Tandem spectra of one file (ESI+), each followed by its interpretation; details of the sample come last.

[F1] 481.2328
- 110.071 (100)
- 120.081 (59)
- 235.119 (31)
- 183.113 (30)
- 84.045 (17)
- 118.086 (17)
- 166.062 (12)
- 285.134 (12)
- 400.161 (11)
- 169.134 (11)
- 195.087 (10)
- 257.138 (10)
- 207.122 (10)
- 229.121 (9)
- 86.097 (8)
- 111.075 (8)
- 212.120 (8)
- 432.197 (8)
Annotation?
Fragments with one fitting formula: 120.081 C8H10N+, 118.086 C5H12NO2+, 110.071 C5H8N3+, 86.097 C5H12N+, 84.045 C4H6NO+. Often a marker: 120.081 (phenylalanine immonium), 110.071 (histidine immonium), 84.045 (glutamate or glutamine fragment); isomers are possible. No confident formula. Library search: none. Eluted at 3.9 min.

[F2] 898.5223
- 540.338 (100)
- 541.343 (29)
- 898.521 (26) = C41H72N9O13+ (precursor)
- 767.432 (12)
- 627.370 (11)
- 173.092 (7) = C7H13N2O3+
- 296.159 (7)
- 189.087 (7) = C7H13N2O4+
- 341.180 (6)
- 443.288 (6)
- 542.344 (5)
- 768.430 (4)
- 749.414 (4)
- 628.371 (4)
- 254.150 (4)
- 171.112 (3)
- 278.151 (3)
- 409.244 (3)
What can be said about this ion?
Best ion formula, uncertain: C41H72N9O13+. Estimated probability 0.57. Eluted at 4.1 min.

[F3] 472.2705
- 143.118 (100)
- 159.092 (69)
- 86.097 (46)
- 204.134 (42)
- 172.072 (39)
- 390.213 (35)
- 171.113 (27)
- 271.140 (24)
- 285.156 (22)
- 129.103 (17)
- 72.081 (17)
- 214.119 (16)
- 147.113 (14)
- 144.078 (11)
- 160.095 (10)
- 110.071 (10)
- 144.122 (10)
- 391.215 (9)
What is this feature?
Fragments with one fitting formula: 159.092 C10H11N2+, 147.113 C6H15N2O2+, 110.071 C5H8N3+, 86.097 C5H12N+, 72.081 C4H10N+. Often a marker: 159.092 (tryptophan immonium), 86.097 (leucine or isoleucine immonium); isomers are possible. No confident formula. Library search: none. Eluted at 3.9 min.

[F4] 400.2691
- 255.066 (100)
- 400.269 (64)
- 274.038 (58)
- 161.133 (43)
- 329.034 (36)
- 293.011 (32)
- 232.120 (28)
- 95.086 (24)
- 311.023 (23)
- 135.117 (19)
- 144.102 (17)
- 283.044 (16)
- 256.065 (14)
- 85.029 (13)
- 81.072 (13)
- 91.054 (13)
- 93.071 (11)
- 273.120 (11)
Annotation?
Best ion formula, uncertain: C21H38NO6+. A better scan would help confirm this. Much of the strong signal is not assigned to this ion. Eluted at 4.3 min.

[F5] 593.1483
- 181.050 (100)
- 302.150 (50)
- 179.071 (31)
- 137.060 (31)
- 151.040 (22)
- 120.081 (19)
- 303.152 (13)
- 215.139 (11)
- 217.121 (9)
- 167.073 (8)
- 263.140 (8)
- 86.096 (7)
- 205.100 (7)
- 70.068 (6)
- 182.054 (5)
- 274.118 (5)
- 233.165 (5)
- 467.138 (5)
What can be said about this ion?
Fragments with one fitting formula: 120.081 C8H10N+, 86.096 C5H12N+. Often a marker: 120.081 (phenylalanine immonium); isomers are possible. No confident formula. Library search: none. Eluted at 4.2 min.

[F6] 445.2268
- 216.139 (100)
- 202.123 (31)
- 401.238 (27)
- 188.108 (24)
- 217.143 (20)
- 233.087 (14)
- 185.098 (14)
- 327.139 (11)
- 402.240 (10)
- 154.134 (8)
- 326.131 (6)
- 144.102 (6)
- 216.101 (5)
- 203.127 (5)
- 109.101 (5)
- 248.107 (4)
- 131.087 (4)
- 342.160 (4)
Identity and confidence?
Losses from the precursor: CO2 to 401.238. Fragments with one fitting formula: 154.134 C8H16N3+. No confident formula. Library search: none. Eluted at 4.5 min.

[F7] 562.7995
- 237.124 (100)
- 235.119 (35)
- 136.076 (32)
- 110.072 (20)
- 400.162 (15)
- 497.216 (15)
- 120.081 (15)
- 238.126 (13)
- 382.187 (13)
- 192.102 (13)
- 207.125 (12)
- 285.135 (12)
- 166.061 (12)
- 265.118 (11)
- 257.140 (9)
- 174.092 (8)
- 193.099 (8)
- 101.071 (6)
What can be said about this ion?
Fragments with one fitting formula: 120.081 C8H10N+, 101.071 C4H9N2O+. No confident formula. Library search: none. Eluted at 4.1 min.

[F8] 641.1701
- 181.050 (100) = C9H9O4+
- 167.071 (26) = C9H11O3+
- 209.081 (24) = C11H13O4+
- 182.053 (12)
- 210.083 (3)
- 168.074 (3)
- 177.055 (3)
- 229.156 (2)
- 183.055 (1)
- 86.097 (1)
Best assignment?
Best ion formula, uncertain: C28H33O17+. Estimated probability 0.67. Eluted at 4.1 min.

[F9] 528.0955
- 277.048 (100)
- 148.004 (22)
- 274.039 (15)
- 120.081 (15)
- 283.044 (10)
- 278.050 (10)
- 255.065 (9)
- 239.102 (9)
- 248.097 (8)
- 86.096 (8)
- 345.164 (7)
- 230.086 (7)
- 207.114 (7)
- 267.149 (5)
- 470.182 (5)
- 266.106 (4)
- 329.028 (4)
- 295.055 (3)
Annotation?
Fragments with one fitting formula: 120.081 C8H10N+, 86.096 C5H12N+. Formula candidates: C16H22N3O17+ 0.12. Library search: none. Eluted at 4.4 min.

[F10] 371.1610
- 371.162 (100) = C20H23N2O5+ (precursor)
- 241.098 (18) = C14H13N2O2+
- 145.096 (7)
- 131.086 (7) = C10H11+
- 191.141 (6)
- 181.051 (6) = C9H9O4+
- 251.080 (5) = C12H13NO5+•
- 353.146 (5)
- 182.054 (5)
- 169.126 (4)
- 369.182 (4)
- 123.062 (4)
- 147.117 (4) = C11H15+
- 79.055 (4) = C6H7+
- 301.115 (4)
- 214.125 (4) = C14H16NO+
- 246.096 (4)
- 323.140 (4) = C19H19N2O3+ loss of CH4O2
What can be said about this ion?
Best ion formula, uncertain: C20H23N2O5+. Estimated probability 0.56. Eluted at 4.2 min.

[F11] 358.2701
- 86.097 (100) = C5H12N+
- 199.181 (38) = C11H23N2O+
- 206.118 (12)
- 245.186 (8) = C12H25N2O3+
- 132.102 (8) = C6H14NO2+
- 145.103 (5)
- 120.080 (5) = C8H10N+
- 121.102 (4) = C9H13+
- 166.089 (4)
- 218.119 (4)
- 227.178 (4)
- 163.110 (3)
- 181.052 (3)
- 87.098 (3)
- 243.091 (3)
- 105.069 (3)
- 301.066 (3)
- 161.095 (2)
Best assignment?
Likely formula C18H35N3O4 ([M+H]+, ion C18H36N3O4+). Estimated probability 0.93. Eluted at 4.0 min.
Possible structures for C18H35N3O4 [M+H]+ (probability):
  Leu-leu-leu, CC(C)CC(N)C(=O)NC(CC(C)C)C(=O)NC(CC(C)C)C(=O)O, p=0.15
  Ile-Ile-Ile, CCC(C)C(N)C(=O)NC(C(=O)NC(C(=O)O)C(C)CC)C(C)CC, p=0.04
  none of these, p=0.81

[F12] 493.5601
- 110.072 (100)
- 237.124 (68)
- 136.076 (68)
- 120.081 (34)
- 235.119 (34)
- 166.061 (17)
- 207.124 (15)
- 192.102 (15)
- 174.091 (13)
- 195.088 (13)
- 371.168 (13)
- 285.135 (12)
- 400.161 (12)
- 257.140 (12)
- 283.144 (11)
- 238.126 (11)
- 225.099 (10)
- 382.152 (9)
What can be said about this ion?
Fragments with one fitting formula: 120.081 C8H10N+. Often a marker: 120.081 (phenylalanine immonium); isomers are possible. No confident formula. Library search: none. Eluted at 3.9 min.

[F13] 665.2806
- 415.254 (100)
- 615.244 (71) = C33H35N4O8+ loss of CH6O2
- 474.166 (68) = C26H24N3O6+
- 475.171 (61) = C23H27N2O9+
- 185.093 (56) = C8H13N2O3+
- 266.151 (51) = C13H20N3O3+
- 221.129 (48) = C12H17N2O2+
- 167.082 (37) = C8H11N2O2+
- 313.118 (32) = C17H17N2O4+
- 302.149 (30)
- 284.160 (29)
- 303.135 (28) = C16H19N2O4+
- 140.071 (28) = C7H10NO2+
- 204.066 (24) = C11H10NO3+
- 476.181 (23) = C26H26N3O6+
- 616.244 (23)
- 231.170 (21) = C11H23N2O3+
- 416.258 (21)
Which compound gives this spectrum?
Likely formula C34H40N4O10 ([M+H]+, ion C34H41N4O10+). Class: Tetrapyrroles and derivatives. A better scan would help confirm this. Estimated probability 0.86. Eluted at 4.2 min.

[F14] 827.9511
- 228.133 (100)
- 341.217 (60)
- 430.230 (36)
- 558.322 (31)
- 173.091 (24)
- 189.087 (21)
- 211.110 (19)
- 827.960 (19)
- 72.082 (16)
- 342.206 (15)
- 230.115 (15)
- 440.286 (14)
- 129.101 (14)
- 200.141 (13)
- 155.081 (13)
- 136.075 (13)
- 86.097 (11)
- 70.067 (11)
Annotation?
Fragments with one fitting formula: 86.097 C5H12N+, 72.082 C4H10N+. No confident formula. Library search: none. Eluted at 3.9 min.

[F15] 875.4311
- 302.150 (100)
- 443.249 (30)
- 574.289 (29)
- 330.166 (25)
- 303.153 (20)
- 312.156 (18)
- 344.184 (12)
- 433.190 (10)
- 475.223 (9)
- 556.282 (8)
- 575.293 (8)
- 875.434 (8) = C41H63N8O11S+ (precursor)
- 444.253 (8)
- 498.293 (8)
- 415.253 (7)
- 201.124 (6) = C9H17N2O3+
- 546.295 (6)
- 231.099 (5)
Which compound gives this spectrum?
Best ion formula, uncertain: C41H63N8O11S+. Estimated probability 0.53. Eluted at 4.4 min.

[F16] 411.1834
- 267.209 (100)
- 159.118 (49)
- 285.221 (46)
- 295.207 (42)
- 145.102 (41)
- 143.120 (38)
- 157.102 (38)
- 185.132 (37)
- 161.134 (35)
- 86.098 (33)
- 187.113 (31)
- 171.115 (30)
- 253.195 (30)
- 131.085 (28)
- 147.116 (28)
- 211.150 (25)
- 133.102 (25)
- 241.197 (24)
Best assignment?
Fragments with one fitting formula: 159.118 C12H15+, 157.102 C12H13+, 145.102 C11H13+, 133.102 C10H13+, 131.085 C10H11+, 86.098 C5H12N+. Often a marker: 86.098 (leucine or isoleucine immonium); isomers are possible. No confident formula. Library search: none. Eluted at 4.2 min.

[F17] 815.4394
- 537.303 (100)
- 285.156 (87)
- 554.329 (87)
- 815.438 (78) = C38H59N10O10+ (precursor)
- 509.308 (73)
- 526.334 (69)
- 262.119 (67) = C13H16N3O3+
- 424.219 (62)
- 342.178 (59)
- 740.408 (56) = C36H54N9O8+ loss of C2H5NO2
- 438.235 (54)
- 441.246 (46)
- 271.140 (45)
- 245.093 (43) = C13H13N2O3+
- 172.072 (41) = C6H10N3O3+
- 159.092 (41) = C10H11N2+
- 239.176 (41) = C13H23N2O2+
- 455.261 (39)
What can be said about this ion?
Likely formula C38H58N10O10 ([M+H]+, ion C38H59N10O10+). Class: Polypeptides. Estimated probability 0.88. Eluted at 4.3 min.

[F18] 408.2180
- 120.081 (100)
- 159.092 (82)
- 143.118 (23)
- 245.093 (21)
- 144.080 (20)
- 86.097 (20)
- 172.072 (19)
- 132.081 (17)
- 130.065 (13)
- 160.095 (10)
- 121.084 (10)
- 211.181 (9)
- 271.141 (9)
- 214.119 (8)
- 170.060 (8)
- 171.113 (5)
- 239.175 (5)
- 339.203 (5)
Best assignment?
Fragments with one fitting formula: 159.092 C10H11N2+, 132.081 C9H10N+, 130.065 C9H8N+, 120.081 C8H10N+, 86.097 C5H12N+. Often a marker: 159.092 (tryptophan immonium), 120.081 (phenylalanine immonium), 86.097 (leucine or isoleucine immonium); isomers are possible. No confident formula. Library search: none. Eluted at 4.3 min.

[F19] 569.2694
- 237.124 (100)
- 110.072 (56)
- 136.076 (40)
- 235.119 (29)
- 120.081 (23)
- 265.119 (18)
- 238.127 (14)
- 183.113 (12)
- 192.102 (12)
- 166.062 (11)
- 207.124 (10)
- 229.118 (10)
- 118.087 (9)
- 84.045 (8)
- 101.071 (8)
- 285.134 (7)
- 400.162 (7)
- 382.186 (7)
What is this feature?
Fragments with one fitting formula: 120.081 C8H10N+, 118.087 C5H12NO2+, 101.071 C4H9N2O+, 84.045 C4H6NO+. Often a marker: 120.081 (phenylalanine immonium); isomers are possible. No confident formula. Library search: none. Eluted at 4.0 min.

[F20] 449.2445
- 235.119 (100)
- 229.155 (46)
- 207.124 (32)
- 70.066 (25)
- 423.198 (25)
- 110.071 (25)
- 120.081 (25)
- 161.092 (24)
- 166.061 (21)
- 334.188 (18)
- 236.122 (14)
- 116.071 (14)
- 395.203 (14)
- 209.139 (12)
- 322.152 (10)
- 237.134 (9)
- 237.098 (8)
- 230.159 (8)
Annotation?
Reads as magnesium adduct ion (MgC17H37N4O8+). Estimated probability 0.81. Eluted at 4.0 min.

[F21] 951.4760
- 951.477 (100) = C42H67N10O15+ (precursor)
- 414.235 (22)
- 213.161 (22) = C11H21N2O2+
- 327.203 (21)
- 561.303 (19)
- 396.225 (18)
- 543.292 (16)
- 538.250 (15)
- 763.362 (15)
- 202.083 (15)
- 349.151 (15)
- 533.307 (14)
- 185.166 (13) = C10H21N2O+
- 625.281 (11)
- 120.081 (11) = C8H10N+
- 739.324 (11)
- 331.141 (11)
- 391.182 (10)
Annotation?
Best ion formula, uncertain: C42H67N10O15+. Estimated probability 0.65. Eluted at 4.0 min.

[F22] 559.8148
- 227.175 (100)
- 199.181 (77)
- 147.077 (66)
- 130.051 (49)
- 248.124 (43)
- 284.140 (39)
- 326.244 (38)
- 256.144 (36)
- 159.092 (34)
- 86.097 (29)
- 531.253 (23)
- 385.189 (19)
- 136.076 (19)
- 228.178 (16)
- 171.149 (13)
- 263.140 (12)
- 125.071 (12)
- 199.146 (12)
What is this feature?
Fragments with one fitting formula: 159.092 C10H11N2+, 147.077 C5H11N2O3+, 130.051 C5H8NO3+, 86.097 C5H12N+. Often a marker: 159.092 (tryptophan immonium), 86.097 (leucine or isoleucine immonium); isomers are possible. No confident formula. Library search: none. Eluted at 4.5 min.

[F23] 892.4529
- 531.255 (100)
- 892.452 (32) = C44H62N9O11+ (precursor)
- 532.258 (30)
- 694.318 (28)
- 284.139 (27)
- 385.187 (17)
- 256.144 (15)
- 248.124 (15) = C9H18N3O5+
- 513.244 (12)
- 695.321 (10)
- 199.144 (8) = C10H19N2O2+
- 746.386 (7)
- 136.076 (7) = C8H10NO+
- 533.259 (6)
- 285.143 (5)
- 434.203 (5)
- 459.260 (4)
- 386.190 (4)
What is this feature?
Likely CC(C)C(N)C(=O)NC(C(=O)NC(Cc1ccc(O)cc1)C(=O)N1CCCC1C(=O)NC(Cc1c[nH]c2ccccc12)C(=O)NC(C(=O)NC(CCC(N)=O)C(=O)O)C(C)O)C(C)C or a close isomer (C44H61N9O11, [M+H]+). Class: Polypeptides. Estimated probability 0.77. Eluted at 3.9 min.
Possible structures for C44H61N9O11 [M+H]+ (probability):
  CC(C)C(N)C(=O)NC(C(=O)NC(Cc1ccc(O)cc1)C(=O)N1CCCC1C(=O)NC(Cc1c[nH]c2ccccc12)C(=O)NC(C(=O)NC(CCC(N)=O)C(=O)O)C(C)O)C(C)C, p=0.77
  none of these, p=0.23

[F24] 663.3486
- 302.150 (100) = C16H20N3O3+
- 303.153 (20)
- 136.076 (17) = C8H10NO+
- 465.213 (16)
- 199.144 (13) = C10H19N2O2+
- 171.150 (12) = C9H19N2O+
- 205.098 (10) = C11H13N2O2+
- 188.071 (5) = C11H10NO2+
- 261.124 (5) = C14H17N2O3+
- 233.129 (5) = C13H17N2O2+
- 70.066 (5) = C4H8N+
- 466.215 (5)
- 304.156 (2)
- 200.147 (2)
- 137.079 (2)
- 206.100 (1)
- 362.207 (1)
- 172.152 (1)
Best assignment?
Likely Tynorphin, CC(C)C(N)C(=O)NC(C(=O)NC(Cc1ccc(O)cc1)C(=O)N1CCCC1C(=O)NC(Cc1c[nH]c2ccccc12)C(=O)O)C(C)C or a close isomer (C35H46N6O7, [M+H]+). Class: Polypeptides. Estimated probability 0.76. Eluted at 4.1 min.
Possible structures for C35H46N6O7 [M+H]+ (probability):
  Tynorphin, CC(C)C(N)C(=O)NC(C(=O)NC(Cc1ccc(O)cc1)C(=O)N1CCCC1C(=O)NC(Cc1c[nH]c2ccccc12)C(=O)O)C(C)C, p=0.76
  none of these, p=0.24

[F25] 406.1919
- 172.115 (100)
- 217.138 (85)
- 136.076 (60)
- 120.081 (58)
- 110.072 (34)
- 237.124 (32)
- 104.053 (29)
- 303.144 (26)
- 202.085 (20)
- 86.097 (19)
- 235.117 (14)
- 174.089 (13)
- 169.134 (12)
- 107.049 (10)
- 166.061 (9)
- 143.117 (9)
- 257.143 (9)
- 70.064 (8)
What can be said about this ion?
Fragments with one fitting formula: 120.081 C8H10N+, 86.097 C5H12N+, 70.064 C4H8N+. Often a marker: 120.081 (phenylalanine immonium), 86.097 (leucine or isoleucine immonium); isomers are possible. No confident formula. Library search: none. Eluted at 4.0 min.

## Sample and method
Organism: Acinonyx jubatus
Instrument: maXis
Preparation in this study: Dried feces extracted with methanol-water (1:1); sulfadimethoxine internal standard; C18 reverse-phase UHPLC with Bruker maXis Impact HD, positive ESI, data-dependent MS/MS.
Health: healthy
Material: feces
Method: C18 positive ESI maXis
Time: Pre-transition
Treatment: diet change to new meat diet
Study: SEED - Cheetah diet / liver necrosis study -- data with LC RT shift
